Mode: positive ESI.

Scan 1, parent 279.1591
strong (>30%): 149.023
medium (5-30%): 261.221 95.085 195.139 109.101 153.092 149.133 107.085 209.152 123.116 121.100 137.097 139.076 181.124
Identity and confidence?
C16H23O4+; most likely C16H22O4 as [M+H]+. No structure assigned. A better scan would help confirm this. RT 15.9 min.
Chance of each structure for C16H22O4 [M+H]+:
- Dibutyl phthalate, CCCCOC(=O)c1ccccc1C(=O)OCCCC 0.30
- Diisobutyl phthalate, CC(C)COC(=O)c1ccccc1C(=O)OCC(C)C 0.10
- MEHP, CCCCC(CC)COC(=O)c1ccccc1C(=O)O 0.06
- Octyl hydrogen phthalate, CCCCCCCCOC(=O)c1ccccc1C(=O)O 0.05
- something else 0.49
Peak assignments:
- m/z 153.092 C9H13O2+
- m/z 149.133 C11H17+
- m/z 149.023 C8H5O3+
- m/z 139.076 C8H11O2+
- m/z 137.097 C9H13O+
- m/z 123.116 C9H15+
- m/z 121.100 C9H13+
- m/z 109.101 C8H13+
- m/z 107.085 C8H11+
- m/z 95.085 C7H11+

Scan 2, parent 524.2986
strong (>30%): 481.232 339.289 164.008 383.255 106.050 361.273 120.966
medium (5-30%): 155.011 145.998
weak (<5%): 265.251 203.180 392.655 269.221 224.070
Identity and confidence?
The ion is C24H47NO9P+. Class: Glycerophospholipids. RT 16.9 min.
Peak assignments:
- m/z 383.255 C18H40O6P+
- m/z 361.273 C23H37O3+
- m/z 339.289 C21H39O3+
- m/z 265.251 C18H33O+
- m/z 203.180 C15H23+
- m/z 155.011 C3H8O5P+
- m/z 106.050 C3H8NO3+

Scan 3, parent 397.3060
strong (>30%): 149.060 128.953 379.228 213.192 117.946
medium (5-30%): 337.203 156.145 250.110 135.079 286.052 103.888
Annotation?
Ion formula probably C22H41N2O4+. A better scan would help confirm this. RT 15.3 min.

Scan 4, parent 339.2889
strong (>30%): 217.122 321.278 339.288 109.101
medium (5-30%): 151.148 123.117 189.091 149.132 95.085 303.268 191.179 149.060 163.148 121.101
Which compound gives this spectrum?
The ion is C21H39O3+. RT 15.6 min.
Peak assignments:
- m/z 339.288 C21H39O3+ (precursor)
- m/z 321.278 C21H37O2+ (H2O lost)
- m/z 303.268 C21H35O+ (2 H2O lost)
- m/z 191.179 C14H23+
- m/z 163.148 C12H19+
- m/z 151.148 C11H19+
- m/z 149.132 C11H17+
- m/z 123.117 C9H15+
- m/z 121.101 C9H13+
- m/z 109.101 C8H13+
- m/z 95.085 C7H11+

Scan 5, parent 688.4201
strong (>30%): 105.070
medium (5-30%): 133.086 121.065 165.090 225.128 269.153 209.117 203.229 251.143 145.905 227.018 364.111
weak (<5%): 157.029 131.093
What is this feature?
Small ions: 133.086 C6H13O3+, 121.065 C8H9O+, 105.070 C8H9+. Possible markers: 133.086 (polyethylene glycol unit). No formula scored well. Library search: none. RT 18.9 min.

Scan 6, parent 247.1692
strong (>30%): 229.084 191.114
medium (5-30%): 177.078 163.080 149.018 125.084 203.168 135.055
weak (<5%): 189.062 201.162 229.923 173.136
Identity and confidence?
The ion is C16H23O2+. A better scan would help confirm this. Much of the strong signal is not assigned to this ion. RT 15.0 min.

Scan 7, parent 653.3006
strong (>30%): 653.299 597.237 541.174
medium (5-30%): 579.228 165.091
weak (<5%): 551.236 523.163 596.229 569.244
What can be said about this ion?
Mass differences fit C4H8 to 597.237. Small ions: 165.091 C10H13O2+. No formula scored well. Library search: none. RT 16.6 min.

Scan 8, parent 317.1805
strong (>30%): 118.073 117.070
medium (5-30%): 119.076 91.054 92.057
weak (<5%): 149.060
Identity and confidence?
Small ions: 117.070 C9H9+, 91.054 C7H7+. No formula scored well. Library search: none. RT 17.9 min.

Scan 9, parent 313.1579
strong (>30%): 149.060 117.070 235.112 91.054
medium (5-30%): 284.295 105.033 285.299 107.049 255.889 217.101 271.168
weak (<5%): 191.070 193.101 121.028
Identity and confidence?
Ion formula probably C23H21O+. This spectrum alone may not be enough to confirm it. RT 17.1 min.
Chance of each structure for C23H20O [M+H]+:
- 1,3,5-triphenylpent-4-en-1-one, O=C(CC(C=Cc1ccccc1)c1ccccc1)c1ccccc1 0.10
- something else 0.90
Peak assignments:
- m/z 235.112 C17H15O+ (C6H6 lost)
- m/z 217.101 C17H13+ (C6H8O lost)
- m/z 117.070 C9H9+
- m/z 107.049 C7H7O+
- m/z 105.033 C7H5O+
- m/z 91.054 C7H7+

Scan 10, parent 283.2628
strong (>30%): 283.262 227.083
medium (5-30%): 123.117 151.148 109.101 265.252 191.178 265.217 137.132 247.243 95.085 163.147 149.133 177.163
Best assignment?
C18H35O2+; most likely C18H34O2 as [M+H]+. No structure assigned. RT 16.7 min.
Peak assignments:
- m/z 283.262 C18H35O2+ (precursor)
- m/z 265.252 C18H33O+ (H2O lost)
- m/z 247.243 C18H31+ (2 H2O lost)
- m/z 151.148 C11H19+
- m/z 149.133 C11H17+
- m/z 137.132 C10H17+
- m/z 123.117 C9H15+
- m/z 109.101 C8H13+
- m/z 95.085 C7H11+

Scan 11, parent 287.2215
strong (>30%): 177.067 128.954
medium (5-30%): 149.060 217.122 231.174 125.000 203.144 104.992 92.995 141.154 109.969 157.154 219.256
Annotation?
Ion formula probably C16H31O4+. A better scan would help confirm this. RT 17.9 min.

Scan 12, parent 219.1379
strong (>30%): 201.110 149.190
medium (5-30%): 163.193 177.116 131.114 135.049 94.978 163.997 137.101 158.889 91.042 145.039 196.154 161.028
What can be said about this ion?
The ion is C14H19O2+. A better scan would help confirm this. Much of the strong signal is not assigned to this ion. RT 17.7 min.

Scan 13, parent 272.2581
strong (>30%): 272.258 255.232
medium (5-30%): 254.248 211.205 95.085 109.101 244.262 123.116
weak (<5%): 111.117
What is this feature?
C16H34NO2+; most likely C16H33NO2 as [M+H]+. No structure assigned. Class: Organonitrogen compounds. RT 18.0 min.
Chance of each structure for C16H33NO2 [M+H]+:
- Myristoyl Ethanolamide, CCCCCCCCCCCCCC(=O)NCCO 0.30
- N-(3-hydroxypropyl)tridecanamide, CCCCCCCCCCCCC(=O)NCCCO 0.08
- something else 0.62
Peak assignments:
- m/z 272.258 C16H34NO2+ (precursor)
- m/z 255.232 C16H31O2+ (NH3 lost)
- m/z 254.248 C16H32NO+ (H2O lost)
- m/z 244.262 C15H34NO+ (CO lost)
- m/z 211.205 C14H27O+ (C2H7NO lost)
- m/z 123.116 C9H15+
- m/z 111.117 C8H15+
- m/z 109.101 C8H13+
- m/z 95.085 C7H11+

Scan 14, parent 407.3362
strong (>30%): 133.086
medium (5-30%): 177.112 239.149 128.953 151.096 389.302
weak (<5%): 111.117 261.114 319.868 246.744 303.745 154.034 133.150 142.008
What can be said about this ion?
C22H47O6+; most likely C22H46O6 as [M+H]+. No structure assigned. RT 18.8 min.
Chance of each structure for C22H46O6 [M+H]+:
- Laureth-5, CCCCCCCCCCCCOCCOCCOCCOCCOCCO 0.30
- CCCCCCCCC(C)CCOCCOCCOCCOCCOCCO 0.03
- something else 0.67
Peak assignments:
- m/z 239.149 C10H23O6+
- m/z 151.096 C6H15O4+
- m/z 111.117 C8H15+

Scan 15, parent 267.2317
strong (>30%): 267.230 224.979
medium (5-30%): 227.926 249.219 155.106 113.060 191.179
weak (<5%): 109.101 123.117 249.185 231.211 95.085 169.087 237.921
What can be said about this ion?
Small ions: 155.106 C9H15O2+, 123.117 C9H15+, 113.060 C6H9O2+, 109.101 C8H13+, 95.085 C7H11+. No formula scored well. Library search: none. RT 18.3 min.

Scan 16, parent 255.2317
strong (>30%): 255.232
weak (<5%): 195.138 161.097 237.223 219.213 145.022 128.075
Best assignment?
C16H31O2+; most likely C16H30O2 as [M+H]+. No structure assigned. RT 18.5 min.

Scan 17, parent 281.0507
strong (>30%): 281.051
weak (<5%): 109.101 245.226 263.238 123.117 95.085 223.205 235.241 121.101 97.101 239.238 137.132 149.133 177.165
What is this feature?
No formula scored well. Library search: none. RT 17.1 min.

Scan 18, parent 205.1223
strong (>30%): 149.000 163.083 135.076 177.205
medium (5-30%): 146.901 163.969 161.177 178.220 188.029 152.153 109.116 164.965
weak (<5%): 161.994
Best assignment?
The ion is C13H17O2+. A better scan would help confirm this. Much of the strong signal is not assigned to this ion. RT 16.6 min.

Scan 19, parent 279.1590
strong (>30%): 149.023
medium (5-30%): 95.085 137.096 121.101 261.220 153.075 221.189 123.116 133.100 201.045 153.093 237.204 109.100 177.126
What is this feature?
Tentatively Dibutyl phthalate, CCCCOC(=O)c1ccccc1C(=O)OCCCC or a related isomer (C16H22O4, [M+H]+). Class: Benzene and substituted derivatives. RT 14.9 min.
Chance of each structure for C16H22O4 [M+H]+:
- Dibutyl phthalate, CCCCOC(=O)c1ccccc1C(=O)OCCCC 0.18
- Diisobutyl phthalate, CC(C)COC(=O)c1ccccc1C(=O)OCC(C)C 0.04
- Octyl hydrogen phthalate, CCCCCCCCOC(=O)c1ccccc1C(=O)O 0.03
- something else 0.75
Peak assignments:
- m/z 177.126 C12H17O+
- m/z 149.023 C8H5O3+
- m/z 137.096 C9H13O+
- m/z 123.116 C9H15+
- m/z 121.101 C9H13+
- m/z 109.100 C8H13+
- m/z 95.085 C7H11+

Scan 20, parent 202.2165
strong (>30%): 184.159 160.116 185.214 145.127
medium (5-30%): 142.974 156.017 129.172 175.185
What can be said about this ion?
Ion formula probably C12H28NO+. Much of the strong signal is not assigned to this ion. RT 18.5 min.

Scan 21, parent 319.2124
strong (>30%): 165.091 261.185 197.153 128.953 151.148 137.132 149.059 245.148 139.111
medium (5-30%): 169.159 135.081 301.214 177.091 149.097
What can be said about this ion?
Small ions: 169.159 C11H21O+, 151.148 C11H19+, 139.111 C9H15O+, 137.132 C10H17+. Candidate ion formulas, none certain: C17H27N4O2+, score 0.21. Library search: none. RT 15.4 min.

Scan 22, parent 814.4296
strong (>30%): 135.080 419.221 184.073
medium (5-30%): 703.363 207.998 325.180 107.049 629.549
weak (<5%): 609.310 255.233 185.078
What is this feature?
Small ions: 135.080 C9H11O+, 107.049 C7H7O+. No formula scored well. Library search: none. RT 18.5 min.

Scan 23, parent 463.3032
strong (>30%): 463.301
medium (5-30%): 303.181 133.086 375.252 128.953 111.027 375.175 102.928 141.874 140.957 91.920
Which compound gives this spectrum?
Ion formula probably C25H44NaO6+. This ion alone may not settle the call. RT 16.5 min.

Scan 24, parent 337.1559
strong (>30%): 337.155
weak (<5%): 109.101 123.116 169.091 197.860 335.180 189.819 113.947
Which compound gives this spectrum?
Ion formula probably C23H22NaO+. This ion alone may not settle the call. RT 17.5 min.

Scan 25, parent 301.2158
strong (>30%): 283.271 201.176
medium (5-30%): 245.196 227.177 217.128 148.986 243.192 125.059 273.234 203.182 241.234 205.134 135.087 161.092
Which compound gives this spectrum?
The ion is C20H29O2+. A better scan would help confirm this. Much of the strong signal is not assigned to this ion. RT 16.4 min.

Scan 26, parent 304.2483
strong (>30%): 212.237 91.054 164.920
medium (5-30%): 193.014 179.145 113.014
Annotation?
Ion formula probably C16H34NO4+. This ion alone may not settle the call. RT 18.0 min.
Peak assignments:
- m/z 212.237 C14H30N+ (C2H4O4 lost)
- m/z 91.054 C7H7+

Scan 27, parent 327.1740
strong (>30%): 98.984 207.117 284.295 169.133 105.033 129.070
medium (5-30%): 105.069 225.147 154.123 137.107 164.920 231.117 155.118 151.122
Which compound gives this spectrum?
Ion formula probably C24H23O+. RT 17.4 min.

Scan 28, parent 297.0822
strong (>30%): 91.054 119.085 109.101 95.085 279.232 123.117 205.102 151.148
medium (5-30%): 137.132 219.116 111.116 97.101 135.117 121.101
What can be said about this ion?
Small ions: 95.085 C7H11+, 91.054 C7H7+. Possible markers: 91.054 (benzyl or tropylium). No formula scored well. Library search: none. RT 17.3 min.

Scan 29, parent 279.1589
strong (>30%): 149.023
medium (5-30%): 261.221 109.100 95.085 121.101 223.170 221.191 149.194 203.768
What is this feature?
C16H23O4+; most likely C16H22O4 as [M+H]+. No structure assigned. Class: Benzene and substituted derivatives. RT 18.0 min.
Chance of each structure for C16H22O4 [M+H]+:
- Dibutyl phthalate, CCCCOC(=O)c1ccccc1C(=O)OCCCC 0.30
- Diisobutyl phthalate, CC(C)COC(=O)c1ccccc1C(=O)OCC(C)C 0.07
- MEHP, CCCCC(CC)COC(=O)c1ccccc1C(=O)O 0.05
- something else 0.58
Peak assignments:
- m/z 149.023 C8H5O3+
- m/z 121.101 C9H13+
- m/z 109.100 C8H13+
- m/z 95.085 C7H11+

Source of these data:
Sample origin: Homo sapiens
Acquired on: LTQ Orbitrap Velos
Study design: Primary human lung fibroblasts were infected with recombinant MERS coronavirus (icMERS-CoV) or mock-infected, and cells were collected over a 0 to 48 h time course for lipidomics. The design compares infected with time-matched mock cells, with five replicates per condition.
Treatment: icMERS-CoV infection
Method: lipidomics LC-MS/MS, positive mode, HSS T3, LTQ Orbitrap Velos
Material: primary lung fibroblasts
Time: 36 h
Title: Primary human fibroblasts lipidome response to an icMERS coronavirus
